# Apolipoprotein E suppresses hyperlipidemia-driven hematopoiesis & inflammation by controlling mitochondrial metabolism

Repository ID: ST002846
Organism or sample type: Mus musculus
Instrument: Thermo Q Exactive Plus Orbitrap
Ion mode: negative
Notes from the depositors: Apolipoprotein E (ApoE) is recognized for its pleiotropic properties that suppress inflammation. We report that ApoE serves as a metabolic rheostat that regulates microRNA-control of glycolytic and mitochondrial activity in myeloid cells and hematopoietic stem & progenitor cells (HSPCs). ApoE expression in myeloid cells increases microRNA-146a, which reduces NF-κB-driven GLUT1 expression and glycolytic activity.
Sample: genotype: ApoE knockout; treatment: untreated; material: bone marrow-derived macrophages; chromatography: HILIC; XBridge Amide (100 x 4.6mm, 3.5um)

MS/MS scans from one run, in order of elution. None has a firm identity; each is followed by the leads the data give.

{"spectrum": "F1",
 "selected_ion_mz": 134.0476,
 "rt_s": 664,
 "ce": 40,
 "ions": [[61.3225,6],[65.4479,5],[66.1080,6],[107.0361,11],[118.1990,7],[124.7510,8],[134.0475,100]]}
Best ion formula, uncertain: C5H4N5-. A better scan would help confirm this.

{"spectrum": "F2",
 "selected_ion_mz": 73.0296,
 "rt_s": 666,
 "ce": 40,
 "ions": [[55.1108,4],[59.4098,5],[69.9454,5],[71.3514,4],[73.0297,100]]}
Ion formula C3H5O2-; adduct and structure open. A better scan would help confirm this.

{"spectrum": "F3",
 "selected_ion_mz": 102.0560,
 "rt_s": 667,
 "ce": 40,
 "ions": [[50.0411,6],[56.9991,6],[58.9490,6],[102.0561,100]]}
Ion formula C4H8NO2-; adduct and structure open. Possibly formed in the source.

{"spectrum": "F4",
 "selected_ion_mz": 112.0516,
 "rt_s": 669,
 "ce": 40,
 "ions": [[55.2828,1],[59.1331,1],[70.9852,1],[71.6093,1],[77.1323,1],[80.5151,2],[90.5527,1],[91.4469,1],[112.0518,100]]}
Ion formula C4H6N3O-; adduct and structure open. A better scan would help confirm this.

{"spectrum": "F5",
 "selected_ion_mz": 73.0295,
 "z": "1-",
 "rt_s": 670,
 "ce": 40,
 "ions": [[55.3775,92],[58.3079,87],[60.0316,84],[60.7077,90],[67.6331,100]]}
Ion formula C3H5O2-; adduct and structure open. A better scan would help confirm this. Some main peaks are unassigned, so the spectrum may be mixed.

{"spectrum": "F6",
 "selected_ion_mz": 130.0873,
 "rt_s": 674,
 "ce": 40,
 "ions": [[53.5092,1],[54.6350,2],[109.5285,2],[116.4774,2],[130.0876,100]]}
Ion formula C6H12NO2-; adduct and structure open. A better scan would help confirm this.

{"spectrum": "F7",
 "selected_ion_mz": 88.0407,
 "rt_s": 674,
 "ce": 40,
 "ions": [[55.0383,1],[71.0138,1,"C3H3O2-"],[88.0407,100,"C3H6NO2- (precursor)"]]}
[M-H]- of C3H7NO2, probably Alanine, CC(N)C(=O)O. A better scan would help confirm this. Confidence 0.77.
Ranked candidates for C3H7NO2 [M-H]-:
Alanine, CC(N)C(=O)O, p=0.77
beta-Alanine, NCCC(=O)O, p=0.05
not listed, p=0.18

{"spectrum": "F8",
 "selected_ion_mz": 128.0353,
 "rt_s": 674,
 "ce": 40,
 "ions": [[53.3441,2],[56.2603,2],[59.0137,11,"C2H3O2-"],[64.3780,2],[86.0250,2,"C3H4NO2-"],[87.3496,3],[128.0356,100,"C5H6NO3- (precursor)"]]}
Ion formula C5H6NO3-; adduct and structure open. Confidence 0.99. The spectrum may be mixed.
